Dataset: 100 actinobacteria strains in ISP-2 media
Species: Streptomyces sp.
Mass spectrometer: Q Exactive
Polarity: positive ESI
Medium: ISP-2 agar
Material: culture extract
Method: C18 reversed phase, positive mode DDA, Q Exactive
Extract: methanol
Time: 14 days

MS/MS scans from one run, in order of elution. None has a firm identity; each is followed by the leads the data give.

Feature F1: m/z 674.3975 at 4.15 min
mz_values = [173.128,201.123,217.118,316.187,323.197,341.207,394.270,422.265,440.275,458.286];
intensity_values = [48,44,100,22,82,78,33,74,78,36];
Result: Likely formula C31H55N5O11 ([M+H]+, ion C31H56N5O11+).
Assigned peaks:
  458.286 C22H40N3O7+
  440.275 C22H38N3O6+
  422.265 C22H36N3O5+
  394.270 C21H36N3O4+
  341.207 C17H29N2O5+
  323.197 C17H27N2O4+
  316.187 C14H26N3O5+
  217.118 C9H17N2O4+
  173.128 C8H17N2O2+

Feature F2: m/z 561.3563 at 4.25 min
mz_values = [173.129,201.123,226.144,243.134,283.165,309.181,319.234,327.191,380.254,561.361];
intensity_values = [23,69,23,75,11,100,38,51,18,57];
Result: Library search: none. Formula: undetermined. Fragments with one fitting formula: 173.129 C8H17N2O2+.

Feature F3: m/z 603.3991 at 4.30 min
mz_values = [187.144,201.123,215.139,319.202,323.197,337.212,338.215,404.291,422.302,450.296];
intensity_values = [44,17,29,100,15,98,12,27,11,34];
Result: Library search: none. Candidate ion formulas, none certain: C34H55N2O7+ (92% of fragment height).

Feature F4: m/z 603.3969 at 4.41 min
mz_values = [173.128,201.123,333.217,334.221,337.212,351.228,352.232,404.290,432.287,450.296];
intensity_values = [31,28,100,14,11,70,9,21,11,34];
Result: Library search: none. Formula: undetermined. Fragments with one fitting formula: 173.128 C8H17N2O2+.

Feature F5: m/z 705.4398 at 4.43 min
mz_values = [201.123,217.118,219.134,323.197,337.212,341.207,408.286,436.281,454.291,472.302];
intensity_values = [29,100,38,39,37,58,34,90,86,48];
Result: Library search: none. Formula: undetermined.

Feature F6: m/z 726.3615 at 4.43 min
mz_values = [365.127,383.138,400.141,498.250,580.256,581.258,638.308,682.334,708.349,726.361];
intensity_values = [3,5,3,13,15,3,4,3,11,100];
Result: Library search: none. Formula: undetermined. Mass differences fit H2O to 708.349.

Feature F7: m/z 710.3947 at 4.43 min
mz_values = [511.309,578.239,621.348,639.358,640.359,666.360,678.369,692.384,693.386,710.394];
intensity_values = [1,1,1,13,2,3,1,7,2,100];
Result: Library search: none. Formula: undetermined. Mass differences fit H2O to 692.384, CH4O to 678.369.

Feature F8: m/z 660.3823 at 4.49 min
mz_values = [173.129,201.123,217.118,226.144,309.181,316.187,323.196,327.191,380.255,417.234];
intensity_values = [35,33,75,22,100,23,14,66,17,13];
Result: Likely formula C30H53N5O11 ([M+H]+, ion C30H54N5O11+).
Assigned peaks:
  380.255 C20H34N3O4+
  327.191 C16H27N2O5+
  323.196 C17H27N2O4+
  316.187 C14H26N3O5+
  309.181 C16H25N2O4+
  226.144 C12H20NO3+
  217.118 C9H17N2O4+
  173.129 C8H17N2O2+

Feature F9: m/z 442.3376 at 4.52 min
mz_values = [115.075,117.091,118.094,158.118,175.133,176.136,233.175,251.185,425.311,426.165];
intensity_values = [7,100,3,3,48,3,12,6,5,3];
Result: Likely PPG (7), CC(O)COC(C)COC(C)COC(C)COC(C)COC(C)COC(C)CO (C21H44O8, [M+NH4]+). Likely class: Organooxygen compounds.
Assigned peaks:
  425.311 C21H45O8+
  251.185 C12H27O5+
  233.175 C12H25O4+
  175.133 C9H19O3+
  117.091 C6H13O2+
  115.075 C6H11O2+
Chance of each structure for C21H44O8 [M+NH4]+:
  PPG (7), CC(O)COC(C)COC(C)COC(C)COC(C)COC(C)COC(C)CO 0.75
  CC(O)COCC(C)OCC(C)OCC(C)OCC(C)OCC(C)OCC(C)O 0.04
  not listed 0.21

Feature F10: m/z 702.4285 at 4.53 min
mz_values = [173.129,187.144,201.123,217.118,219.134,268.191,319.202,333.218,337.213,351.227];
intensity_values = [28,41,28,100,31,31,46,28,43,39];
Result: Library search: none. Candidate ion formulas, none certain: C33H60N5O11+ (100% of fragment height). Fragments with one fitting formula: 173.129 C8H17N2O2+.

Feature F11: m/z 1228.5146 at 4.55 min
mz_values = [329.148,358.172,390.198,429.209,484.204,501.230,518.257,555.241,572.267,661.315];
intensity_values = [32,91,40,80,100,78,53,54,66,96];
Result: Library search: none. Formula: undetermined.

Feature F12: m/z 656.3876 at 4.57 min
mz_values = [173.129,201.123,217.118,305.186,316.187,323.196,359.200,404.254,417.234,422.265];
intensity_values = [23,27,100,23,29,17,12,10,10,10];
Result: Likely formula C31H53N5O10 ([M+H]+, ion C31H54N5O10+).
Assigned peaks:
  422.265 C22H36N3O5+
  417.234 C18H33N4O7+
  404.254 C22H34N3O4+
  359.200 C25H27O2+
  323.196 C17H27N2O4+
  316.187 C14H26N3O5+
  305.186 C17H25N2O3+
  217.118 C9H17N2O4+
  173.129 C8H17N2O2+

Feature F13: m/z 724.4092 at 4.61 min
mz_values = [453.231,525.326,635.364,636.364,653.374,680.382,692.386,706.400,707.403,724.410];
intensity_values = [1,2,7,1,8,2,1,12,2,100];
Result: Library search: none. Candidate ion formulas, none certain: C45H55N3NaO4+ (77% of fragment height). Mass differences fit H2O to 706.400, CH4O to 692.386.

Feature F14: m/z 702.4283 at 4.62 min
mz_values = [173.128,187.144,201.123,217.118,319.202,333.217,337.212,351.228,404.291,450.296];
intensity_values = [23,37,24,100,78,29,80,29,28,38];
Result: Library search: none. Candidate ion formulas, none certain: C33H60N5O11+ (100% of fragment height). Fragments with one fitting formula: 173.128 C8H17N2O2+.

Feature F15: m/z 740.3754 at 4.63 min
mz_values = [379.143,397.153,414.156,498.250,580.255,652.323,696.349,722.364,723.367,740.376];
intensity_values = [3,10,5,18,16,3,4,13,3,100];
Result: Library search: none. Candidate ion formulas, none certain: C39H54N3O11+ (93% of fragment height). Mass differences fit H2O to 722.364.
